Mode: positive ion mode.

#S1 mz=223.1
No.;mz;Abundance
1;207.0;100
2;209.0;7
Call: Likely siloxane background ion. This scan alone may not settle the call. The spectrum may be mixed. RT = 1656 s Collision energy 35.

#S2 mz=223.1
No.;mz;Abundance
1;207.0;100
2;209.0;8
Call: Likely siloxane background ion. This scan alone may not settle the call. RT = 1634 s Collision energy 35.

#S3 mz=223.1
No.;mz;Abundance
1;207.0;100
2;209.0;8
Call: Likely siloxane background ion. This scan alone may not settle the call. RT = 1662 s Collision energy 35.

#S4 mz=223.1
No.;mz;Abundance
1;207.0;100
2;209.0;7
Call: Likely siloxane background ion. This scan alone may not settle the call. RT = 1665 s Collision energy 35.

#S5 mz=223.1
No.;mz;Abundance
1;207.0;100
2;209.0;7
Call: Likely siloxane background ion. This scan alone may not settle the call. RT = 1660 s Collision energy 35.

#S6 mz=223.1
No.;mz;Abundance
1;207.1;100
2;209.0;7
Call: Likely siloxane background ion. This scan alone may not settle the call. RT = 1625 s Collision energy 35.

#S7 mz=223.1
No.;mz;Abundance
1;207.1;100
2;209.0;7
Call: Likely siloxane background ion. This scan alone may not settle the call. RT = 1639 s Collision energy 35.

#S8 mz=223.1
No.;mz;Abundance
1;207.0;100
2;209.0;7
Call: Likely siloxane background ion. This scan alone may not settle the call. RT = 1643 s Collision energy 35.

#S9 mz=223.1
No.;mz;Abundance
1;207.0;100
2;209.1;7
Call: Likely siloxane background ion. This scan alone may not settle the call. RT = 1668 s Collision energy 35.

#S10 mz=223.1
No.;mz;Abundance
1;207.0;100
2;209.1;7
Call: Likely siloxane background ion. This scan alone may not settle the call. RT = 1645 s Collision energy 35.

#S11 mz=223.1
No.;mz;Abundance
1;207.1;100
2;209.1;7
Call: Likely siloxane background ion. This scan alone may not settle the call. RT = 1658 s Collision energy 35.

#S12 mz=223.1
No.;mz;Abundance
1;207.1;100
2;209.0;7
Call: Likely siloxane background ion. This scan alone may not settle the call. RT = 1666 s Collision energy 35.

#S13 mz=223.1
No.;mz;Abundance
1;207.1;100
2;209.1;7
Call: Likely siloxane background ion. This scan alone may not settle the call. RT = 1647 s Collision energy 35.

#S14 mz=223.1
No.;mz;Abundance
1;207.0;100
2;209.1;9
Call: Likely siloxane background ion. This scan alone may not settle the call. RT = 1619 s Collision energy 35.

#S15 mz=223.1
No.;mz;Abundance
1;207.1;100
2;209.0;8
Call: Likely siloxane background ion. This scan alone may not settle the call. RT = 1638 s Collision energy 35.

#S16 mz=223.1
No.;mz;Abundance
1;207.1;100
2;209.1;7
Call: Likely siloxane background ion. This scan alone may not settle the call. RT = 1626 s Collision energy 35.

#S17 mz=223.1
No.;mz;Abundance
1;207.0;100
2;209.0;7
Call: Likely siloxane background ion. This scan alone may not settle the call. RT = 1630 s Collision energy 35.

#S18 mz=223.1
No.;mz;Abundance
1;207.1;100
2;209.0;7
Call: Likely siloxane background ion. This scan alone may not settle the call. RT = 1651 s Collision energy 35.

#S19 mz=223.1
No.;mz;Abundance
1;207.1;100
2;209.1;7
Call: Likely siloxane background ion. This scan alone may not settle the call. The spectrum may be mixed. RT = 1641 s Collision energy 35.

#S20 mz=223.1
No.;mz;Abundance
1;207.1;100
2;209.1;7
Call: Likely siloxane background ion. This scan alone may not settle the call. RT = 1652 s Collision energy 35.

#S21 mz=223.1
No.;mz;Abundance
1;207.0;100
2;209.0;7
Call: Likely siloxane background ion. This scan alone may not settle the call. RT = 1670 s Collision energy 35.

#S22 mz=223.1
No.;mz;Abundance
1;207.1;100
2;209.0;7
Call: Likely siloxane background ion. This scan alone may not settle the call. RT = 1672 s Collision energy 35.

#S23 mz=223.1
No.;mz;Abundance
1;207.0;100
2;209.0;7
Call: Likely siloxane background ion. This scan alone may not settle the call. RT = 1677 s Collision energy 35.

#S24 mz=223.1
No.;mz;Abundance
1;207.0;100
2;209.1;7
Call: Likely siloxane background ion. This scan alone may not settle the call. RT = 1663 s Collision energy 35.

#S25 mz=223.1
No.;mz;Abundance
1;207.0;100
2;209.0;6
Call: Likely siloxane background ion. This scan alone may not settle the call. RT = 1674 s Collision energy 35.

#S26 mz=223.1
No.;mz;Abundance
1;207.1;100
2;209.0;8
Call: Likely siloxane background ion. This scan alone may not settle the call. RT = 1648 s Collision energy 35.

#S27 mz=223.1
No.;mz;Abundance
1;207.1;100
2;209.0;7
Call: Likely siloxane background ion. This scan alone may not settle the call. The spectrum may be mixed. RT = 1632 s Collision energy 35.

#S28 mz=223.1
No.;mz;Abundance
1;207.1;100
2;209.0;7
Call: Likely siloxane background ion. This scan alone may not settle the call. RT = 1628 s Collision energy 35.

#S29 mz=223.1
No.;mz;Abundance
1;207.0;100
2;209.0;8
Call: Likely siloxane background ion. RT = 1654 s Collision energy 35.

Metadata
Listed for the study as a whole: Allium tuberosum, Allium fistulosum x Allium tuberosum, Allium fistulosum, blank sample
Mass spectrometer: LTQ-FT (Thermo Fisher Scientific)
Sample: cultivar: Nakamidori; tissue: leaf; organism: Allium fistulosum x Allium tuberosum
Title: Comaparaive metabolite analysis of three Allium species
